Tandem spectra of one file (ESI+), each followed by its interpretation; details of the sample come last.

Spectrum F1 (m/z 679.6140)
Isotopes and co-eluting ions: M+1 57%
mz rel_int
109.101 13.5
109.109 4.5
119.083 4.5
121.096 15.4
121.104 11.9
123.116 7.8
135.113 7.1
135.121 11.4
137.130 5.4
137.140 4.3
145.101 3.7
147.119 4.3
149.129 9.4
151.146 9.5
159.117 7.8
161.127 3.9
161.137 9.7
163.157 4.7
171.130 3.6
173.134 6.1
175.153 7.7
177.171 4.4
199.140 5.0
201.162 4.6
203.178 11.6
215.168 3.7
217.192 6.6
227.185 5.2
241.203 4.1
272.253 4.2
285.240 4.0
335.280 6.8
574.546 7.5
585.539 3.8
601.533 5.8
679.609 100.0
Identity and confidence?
Small ions: 159.117 C12H15+, 145.101 C11H13+, 109.101 C8H13+. Retention 500 s. Collision energy 20.

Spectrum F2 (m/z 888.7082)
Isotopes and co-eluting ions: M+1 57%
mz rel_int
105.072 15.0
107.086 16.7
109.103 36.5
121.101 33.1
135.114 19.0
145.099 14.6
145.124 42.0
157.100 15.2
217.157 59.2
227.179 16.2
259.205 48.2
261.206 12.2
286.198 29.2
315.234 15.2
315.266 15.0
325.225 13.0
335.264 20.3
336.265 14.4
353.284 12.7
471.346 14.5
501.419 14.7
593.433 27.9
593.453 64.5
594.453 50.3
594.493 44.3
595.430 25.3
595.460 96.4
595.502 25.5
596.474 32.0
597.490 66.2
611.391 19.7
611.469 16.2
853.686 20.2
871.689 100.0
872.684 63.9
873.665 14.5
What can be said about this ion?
Composition C57H94NO6+; not identified further. A better scan would help confirm this. Retention 407 s. Collision energy 20.
Peak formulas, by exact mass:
  872.684 C57H92O6+•
  595.460 C38H61NO4+•
  594.453 C38H60NO4+
  593.453 C39H61O4+
  501.419 C32H55NO3+•
  471.346 C30H47O4+
  353.284 C25H37O+
  336.265 C21H36O3+•
  325.225 C18H31NO4+•
  315.266 C22H35O+
  259.205 C18H27O+
  227.179 C17H23+
  157.100 C12H13+
  107.086 C8H11+

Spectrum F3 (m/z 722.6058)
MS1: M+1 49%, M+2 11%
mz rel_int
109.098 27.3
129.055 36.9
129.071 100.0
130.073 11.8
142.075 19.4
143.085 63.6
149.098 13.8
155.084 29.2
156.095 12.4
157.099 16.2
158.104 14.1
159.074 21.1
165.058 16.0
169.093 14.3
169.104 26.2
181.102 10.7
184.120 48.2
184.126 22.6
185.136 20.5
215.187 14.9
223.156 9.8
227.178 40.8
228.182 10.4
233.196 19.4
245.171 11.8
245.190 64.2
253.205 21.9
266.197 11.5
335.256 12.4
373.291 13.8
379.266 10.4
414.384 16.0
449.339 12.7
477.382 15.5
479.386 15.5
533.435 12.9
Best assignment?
Small ions: 143.085 C11H11+, 129.071 C10H9+, 129.055 C6H9O3+. Retention 411 s. Collision energy 20.

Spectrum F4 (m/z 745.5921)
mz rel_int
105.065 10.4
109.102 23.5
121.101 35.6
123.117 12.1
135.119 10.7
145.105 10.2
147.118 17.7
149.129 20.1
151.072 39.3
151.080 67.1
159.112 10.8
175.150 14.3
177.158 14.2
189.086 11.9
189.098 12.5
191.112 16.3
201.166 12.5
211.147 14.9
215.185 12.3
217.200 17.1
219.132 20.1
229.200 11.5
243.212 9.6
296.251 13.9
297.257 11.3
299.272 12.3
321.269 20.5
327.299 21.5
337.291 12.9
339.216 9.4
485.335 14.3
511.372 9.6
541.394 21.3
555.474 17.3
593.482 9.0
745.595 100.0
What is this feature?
Small ions: 123.117 C9H15+, 109.102 C8H13+, 105.065 C3H9N2O2+. Retention 452 s. Collision energy 20.

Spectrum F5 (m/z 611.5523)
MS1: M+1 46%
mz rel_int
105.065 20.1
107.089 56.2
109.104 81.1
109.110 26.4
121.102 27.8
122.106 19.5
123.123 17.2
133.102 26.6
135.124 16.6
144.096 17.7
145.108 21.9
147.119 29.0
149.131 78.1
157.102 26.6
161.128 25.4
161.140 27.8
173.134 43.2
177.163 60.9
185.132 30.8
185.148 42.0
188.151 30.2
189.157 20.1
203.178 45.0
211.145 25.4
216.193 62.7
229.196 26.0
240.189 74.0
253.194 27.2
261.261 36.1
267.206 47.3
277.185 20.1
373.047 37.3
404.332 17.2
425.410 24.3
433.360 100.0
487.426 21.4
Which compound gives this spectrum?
Small ions: 161.140 C6H17N4O+, 157.102 C12H13+, 145.108 C5H13N4O+, 133.102 C10H13+, 105.065 C3H9N2O2+. Retention 476 s. Collision energy 20.

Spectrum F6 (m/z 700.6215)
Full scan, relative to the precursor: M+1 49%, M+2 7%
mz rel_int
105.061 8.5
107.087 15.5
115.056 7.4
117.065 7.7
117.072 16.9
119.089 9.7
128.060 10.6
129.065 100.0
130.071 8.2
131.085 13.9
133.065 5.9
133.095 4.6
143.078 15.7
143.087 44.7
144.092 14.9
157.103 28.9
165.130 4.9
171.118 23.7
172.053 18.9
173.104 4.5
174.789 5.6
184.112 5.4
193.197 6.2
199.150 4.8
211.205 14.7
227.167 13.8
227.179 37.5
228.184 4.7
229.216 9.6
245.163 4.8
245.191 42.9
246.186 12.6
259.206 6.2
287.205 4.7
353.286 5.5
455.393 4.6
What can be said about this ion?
Best ion formula, uncertain: C45H82NO4+. Some main peaks are unassigned, so the spectrum may be mixed. Retention 443 s. Collision energy 20.

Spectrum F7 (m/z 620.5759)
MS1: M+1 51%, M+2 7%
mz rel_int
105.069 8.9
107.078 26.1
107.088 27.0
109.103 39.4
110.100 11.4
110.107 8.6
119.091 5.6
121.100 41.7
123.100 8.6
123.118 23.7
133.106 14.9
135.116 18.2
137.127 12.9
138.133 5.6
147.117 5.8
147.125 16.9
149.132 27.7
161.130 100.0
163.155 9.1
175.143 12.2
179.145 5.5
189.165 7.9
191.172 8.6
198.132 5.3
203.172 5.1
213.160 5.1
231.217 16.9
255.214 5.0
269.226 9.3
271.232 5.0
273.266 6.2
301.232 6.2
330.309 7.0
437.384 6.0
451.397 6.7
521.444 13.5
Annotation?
Small ions: 163.155 C6H19N4O+, 149.132 C11H17+, 147.125 C5H15N4O+, 147.117 C11H15+, 135.116 C10H15+, 123.118 C9H15+. Retention 378 s. Collision energy 20.

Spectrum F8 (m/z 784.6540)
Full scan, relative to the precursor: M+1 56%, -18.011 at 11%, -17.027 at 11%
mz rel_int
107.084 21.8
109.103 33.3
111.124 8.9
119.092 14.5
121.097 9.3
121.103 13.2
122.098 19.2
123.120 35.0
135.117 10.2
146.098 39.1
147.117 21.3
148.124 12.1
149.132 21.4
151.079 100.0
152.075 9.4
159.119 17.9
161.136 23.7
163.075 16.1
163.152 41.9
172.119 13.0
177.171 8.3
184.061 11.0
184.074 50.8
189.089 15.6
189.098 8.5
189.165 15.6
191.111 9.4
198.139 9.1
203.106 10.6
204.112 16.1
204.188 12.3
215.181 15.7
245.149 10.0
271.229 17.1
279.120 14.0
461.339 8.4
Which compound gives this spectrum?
Small ions: 149.132 C11H17+, 147.117 C11H15+, 135.117 C10H15+. Retention 367 s. Collision energy 20.

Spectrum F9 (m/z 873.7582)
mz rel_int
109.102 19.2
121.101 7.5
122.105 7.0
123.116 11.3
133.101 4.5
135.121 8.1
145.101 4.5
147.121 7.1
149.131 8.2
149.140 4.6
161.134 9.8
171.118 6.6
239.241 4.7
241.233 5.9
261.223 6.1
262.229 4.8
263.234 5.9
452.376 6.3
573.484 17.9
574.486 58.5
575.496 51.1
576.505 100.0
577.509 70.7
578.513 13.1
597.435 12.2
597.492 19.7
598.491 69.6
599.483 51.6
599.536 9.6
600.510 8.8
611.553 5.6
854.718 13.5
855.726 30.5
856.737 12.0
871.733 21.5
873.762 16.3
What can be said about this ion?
Neutral losses: NH3 to 856.737. Small ions: 123.116 C9H15+. Retention 476 s. Collision energy 20.

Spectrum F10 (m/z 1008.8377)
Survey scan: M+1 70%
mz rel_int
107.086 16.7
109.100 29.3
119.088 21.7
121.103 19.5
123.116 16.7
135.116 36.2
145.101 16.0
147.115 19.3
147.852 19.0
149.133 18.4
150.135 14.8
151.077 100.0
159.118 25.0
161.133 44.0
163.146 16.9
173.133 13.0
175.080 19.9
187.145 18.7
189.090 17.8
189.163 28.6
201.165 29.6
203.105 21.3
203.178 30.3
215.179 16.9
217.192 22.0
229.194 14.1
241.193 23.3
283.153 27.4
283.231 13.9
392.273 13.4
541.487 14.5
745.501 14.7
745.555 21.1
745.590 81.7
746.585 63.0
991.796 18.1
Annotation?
Small ions: 173.133 C13H17+, 161.133 C12H17+, 159.118 C12H15+, 149.133 C11H17+, 145.101 C11H13+, 123.116 C9H15+, 107.086 C8H11+. Retention 455 s. Collision energy 20.

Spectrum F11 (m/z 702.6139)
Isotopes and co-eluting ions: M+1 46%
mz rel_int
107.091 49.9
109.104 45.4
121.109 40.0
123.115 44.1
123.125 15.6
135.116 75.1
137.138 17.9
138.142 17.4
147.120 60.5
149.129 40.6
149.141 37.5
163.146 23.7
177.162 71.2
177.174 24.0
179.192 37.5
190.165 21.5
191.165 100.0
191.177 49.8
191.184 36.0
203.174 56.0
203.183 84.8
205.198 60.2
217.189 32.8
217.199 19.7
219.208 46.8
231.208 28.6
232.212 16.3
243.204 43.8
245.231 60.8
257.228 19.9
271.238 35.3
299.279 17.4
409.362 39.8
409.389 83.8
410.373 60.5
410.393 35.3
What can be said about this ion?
Small ions: 149.141 C5H17N4O+. Retention 488 s. Collision energy 20.

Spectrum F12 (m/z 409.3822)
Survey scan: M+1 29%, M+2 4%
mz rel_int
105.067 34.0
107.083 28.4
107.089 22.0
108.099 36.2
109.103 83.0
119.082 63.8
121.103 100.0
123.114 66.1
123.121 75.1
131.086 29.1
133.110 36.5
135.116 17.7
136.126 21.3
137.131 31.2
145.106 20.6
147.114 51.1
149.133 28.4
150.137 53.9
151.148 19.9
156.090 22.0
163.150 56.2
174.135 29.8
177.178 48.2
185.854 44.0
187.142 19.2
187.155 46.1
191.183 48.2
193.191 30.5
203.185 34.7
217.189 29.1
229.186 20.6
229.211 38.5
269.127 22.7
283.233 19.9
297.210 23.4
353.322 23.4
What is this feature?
Best ion formula, uncertain: C30H49+. Some main peaks are unassigned, so the spectrum may be mixed. Retention 488 s. Collision energy 20.

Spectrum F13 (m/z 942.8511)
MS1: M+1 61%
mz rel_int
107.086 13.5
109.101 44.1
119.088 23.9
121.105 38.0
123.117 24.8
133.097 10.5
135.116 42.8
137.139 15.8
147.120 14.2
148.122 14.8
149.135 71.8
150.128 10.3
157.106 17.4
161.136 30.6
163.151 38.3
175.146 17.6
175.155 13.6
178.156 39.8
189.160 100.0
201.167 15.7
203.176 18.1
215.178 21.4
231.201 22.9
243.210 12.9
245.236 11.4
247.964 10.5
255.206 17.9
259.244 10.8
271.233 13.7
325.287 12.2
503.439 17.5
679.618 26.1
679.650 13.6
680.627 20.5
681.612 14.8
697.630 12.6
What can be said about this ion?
Composition C60H112NO6+; not identified further. A better scan would help confirm this. Some main peaks are unassigned, so the spectrum may be mixed. Retention 499 s. Collision energy 20.

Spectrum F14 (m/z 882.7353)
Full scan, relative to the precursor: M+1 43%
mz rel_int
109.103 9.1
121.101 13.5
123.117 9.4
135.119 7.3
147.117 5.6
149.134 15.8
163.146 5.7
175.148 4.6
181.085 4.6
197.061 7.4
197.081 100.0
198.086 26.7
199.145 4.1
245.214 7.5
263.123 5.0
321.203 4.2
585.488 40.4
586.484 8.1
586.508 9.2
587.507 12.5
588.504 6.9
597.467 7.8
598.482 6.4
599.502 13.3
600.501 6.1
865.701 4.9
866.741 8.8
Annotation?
Small ions: 147.117 C11H15+, 123.117 C9H15+. Retention 468 s. Collision energy 20.

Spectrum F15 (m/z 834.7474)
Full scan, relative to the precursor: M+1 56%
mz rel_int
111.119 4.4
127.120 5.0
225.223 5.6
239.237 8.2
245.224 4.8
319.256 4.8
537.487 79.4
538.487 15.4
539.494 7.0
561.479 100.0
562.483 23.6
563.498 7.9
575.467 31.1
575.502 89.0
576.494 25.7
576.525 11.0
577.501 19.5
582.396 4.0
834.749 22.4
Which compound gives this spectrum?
Best ion formula, uncertain: C52H100NO6+. Retention 498 s. Collision energy 20.
Peak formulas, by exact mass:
  834.749 precursor
  576.494 C36H66NO4+
  575.502 C37H67O4+
  561.479 C35H63NO4+•
  537.487 C34H65O4+
  239.237 C16H31O+

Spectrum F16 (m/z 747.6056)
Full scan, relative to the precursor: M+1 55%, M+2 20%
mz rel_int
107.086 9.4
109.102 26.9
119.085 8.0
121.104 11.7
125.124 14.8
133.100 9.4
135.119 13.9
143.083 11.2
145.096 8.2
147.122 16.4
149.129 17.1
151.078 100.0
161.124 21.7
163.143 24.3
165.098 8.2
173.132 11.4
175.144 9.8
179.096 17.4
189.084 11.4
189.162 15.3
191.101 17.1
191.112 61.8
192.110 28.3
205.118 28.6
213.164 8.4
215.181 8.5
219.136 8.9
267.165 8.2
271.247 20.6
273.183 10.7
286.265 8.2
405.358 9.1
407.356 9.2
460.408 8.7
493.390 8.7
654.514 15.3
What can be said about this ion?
Small ions: 163.143 C7H19N2O2+, 145.096 C6H13N2O2+, 119.085 C9H11+, 109.102 C8H13+, 107.086 C8H11+. Retention 418 s. Collision energy 20.

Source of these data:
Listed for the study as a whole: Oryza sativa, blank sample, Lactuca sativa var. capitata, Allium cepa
Acquired on: Waters Xevo G2 Q-Tof
Sample: organism: Glehnia littoralis; tissue: leaf, stem
Title: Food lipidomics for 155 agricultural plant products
